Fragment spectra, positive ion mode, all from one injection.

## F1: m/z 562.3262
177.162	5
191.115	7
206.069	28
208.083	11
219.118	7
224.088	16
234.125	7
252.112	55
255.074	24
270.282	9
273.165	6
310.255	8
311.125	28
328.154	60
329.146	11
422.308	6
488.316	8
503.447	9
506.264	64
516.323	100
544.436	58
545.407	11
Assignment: Neutral losses: CH2O2 to 516.323, C4H8 to 506.264. Retention time: 28.8 min.

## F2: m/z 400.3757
129.090	41	C7H13O2+
157.122	2	C9H17O2+
298.309	43	C19H40NO+
400.377	100	C24H50NO3+ precursor
Assignment: Best ion formula, uncertain: C24H50NO3+. Retention time: 29.1 min.

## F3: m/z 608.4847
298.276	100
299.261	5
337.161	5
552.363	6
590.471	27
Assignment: Best ion formula, uncertain: C36H66NO6+. Retention time: 30.0 min.

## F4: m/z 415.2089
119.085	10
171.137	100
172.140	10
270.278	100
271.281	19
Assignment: Small ions: 171.137 C10H19O2+, 119.085 C9H11+. Retention time: 30.0 min.

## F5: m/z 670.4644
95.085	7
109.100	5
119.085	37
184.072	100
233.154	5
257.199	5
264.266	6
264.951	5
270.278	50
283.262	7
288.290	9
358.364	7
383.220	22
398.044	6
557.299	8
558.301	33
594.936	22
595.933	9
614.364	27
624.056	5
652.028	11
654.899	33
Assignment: Ranked ion formulas (unconfirmed): C40H64NO7+ (score 0.21, explains 44%). Small ions: 119.085 C9H11+, 109.100 C8H13+, 95.085 C7H11+. Retention time: 30.8 min.

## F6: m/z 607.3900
95.085	21	C7H11+
96.088	6
97.101	11	C7H13+
109.101	14	C8H13+
110.104	5
111.116	6	C8H15+
121.100	8	C9H13+
123.116	7	C9H15+
135.116	6	C10H15+
265.251	4	C18H33O+
266.254	4
439.200	7	C26H32O4P+
495.263	100	C30H40O4P+
551.326	49	C34H48O4P+
607.389	12	C38H56O4P+ precursor
Assignment: C38H56O4P+; most likely C38H55O4P as [M+H]+. No structure assigned. Retention time: 31.2 min.
Candidates for C38H55O4P [M+H]+, with the chance of each: CC(C)(C)c1ccc(OP(=O)(Oc2ccc(C(C)(C)C)cc2C(C)(C)C)Oc2ccc(C(C)(C)C)cc2C(C)(C)C)cc1 (in silico) (15%); (2-tert-butylphenyl) bis(2,4-ditert-butylphenyl) phosphate, CC(C)(C)c1ccc(OP(=O)(Oc2ccccc2C(C)(C)C)Oc2ccc(C(C)(C)C)cc2C(C)(C)C)c(C(C)(C)C)c1 (6%); none of these (79%)

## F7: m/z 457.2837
345.159	11	C20H26O3P+
401.221	65	C24H34O3P+
457.284	100	C28H42O3P+ precursor
Assignment: C28H42O3P+; most likely C28H41O3P as [M+H]+. No structure assigned. Retention time: 31.9 min.
Candidates for C28H41O3P [M+H]+, with the chance of each: CC(C)(C)c1cc(C(C)(C)C)c2op(O)oc3c(C(C)(C)C)cc(C(C)(C)C)cc3c2c1 (27%); none of these (73%)

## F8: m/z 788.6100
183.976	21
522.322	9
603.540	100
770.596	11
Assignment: Best ion formula, uncertain: C44H87NO8P+. A better scan would help confirm this. Retention time: 32.3 min.

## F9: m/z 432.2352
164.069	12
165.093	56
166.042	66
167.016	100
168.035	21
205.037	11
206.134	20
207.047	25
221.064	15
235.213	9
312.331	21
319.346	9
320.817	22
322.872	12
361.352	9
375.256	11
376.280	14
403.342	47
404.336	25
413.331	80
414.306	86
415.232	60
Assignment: Best ion formula, uncertain: C24H34NO6+. A better scan would help confirm this. Much of the strong signal is not assigned to this ion. Retention time: 32.4 min.

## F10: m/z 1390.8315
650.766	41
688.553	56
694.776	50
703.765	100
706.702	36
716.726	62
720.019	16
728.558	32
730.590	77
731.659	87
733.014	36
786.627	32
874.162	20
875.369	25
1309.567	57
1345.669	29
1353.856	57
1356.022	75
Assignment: Best ion formula, uncertain: C66H124N3O27+. This ion alone may not settle the call. Much of the strong signal is not assigned to this ion. Retention time: 33.6 min.

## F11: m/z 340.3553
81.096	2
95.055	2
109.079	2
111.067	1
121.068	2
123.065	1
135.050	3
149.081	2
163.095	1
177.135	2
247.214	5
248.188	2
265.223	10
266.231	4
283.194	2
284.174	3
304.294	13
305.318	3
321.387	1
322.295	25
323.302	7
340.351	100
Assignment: Neutral losses: H2O + NH3 to 305.318. Retention time: 34.2 min.

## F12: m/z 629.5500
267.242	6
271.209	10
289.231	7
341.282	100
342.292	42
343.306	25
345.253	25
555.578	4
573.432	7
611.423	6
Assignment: Best ion formula, uncertain: C41H73O4+. This spectrum alone may not be enough to confirm it. Retention time: 36.0 min.

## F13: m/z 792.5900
184.069	42
649.584	7
650.625	14
651.579	100	C41H80O3P+
Assignment: Best ion formula, uncertain: C46H83NO7P+. A better scan would help confirm this. Retention time: 39.0 min.

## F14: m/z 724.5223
361.267	33
364.246	100	C21H34NO4+
706.545	16
Assignment: Composition C41H75NO7P+; not identified further. Likely class: Glycerophospholipids. A better scan would help confirm this. Retention time: 42.0 min.

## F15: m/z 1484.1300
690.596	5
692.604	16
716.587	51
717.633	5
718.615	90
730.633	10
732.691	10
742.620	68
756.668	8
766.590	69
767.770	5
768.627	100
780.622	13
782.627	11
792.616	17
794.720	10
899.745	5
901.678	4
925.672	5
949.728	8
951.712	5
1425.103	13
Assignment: Best ion formula, uncertain: C84H161N2O14P2+. This ion alone may not settle the call. Much of the strong signal is not assigned to this ion. Retention time: 42.0 min.

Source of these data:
Sample origin: Homo sapiens
Acquired on: LTQ Orbitrap Velos
Preparation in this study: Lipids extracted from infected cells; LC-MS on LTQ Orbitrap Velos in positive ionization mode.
Strain: 2B4
Treatment: icSARS-CoV infection
Material: cells
Time: 48 h post-infection
Dose: MOI 5
Method: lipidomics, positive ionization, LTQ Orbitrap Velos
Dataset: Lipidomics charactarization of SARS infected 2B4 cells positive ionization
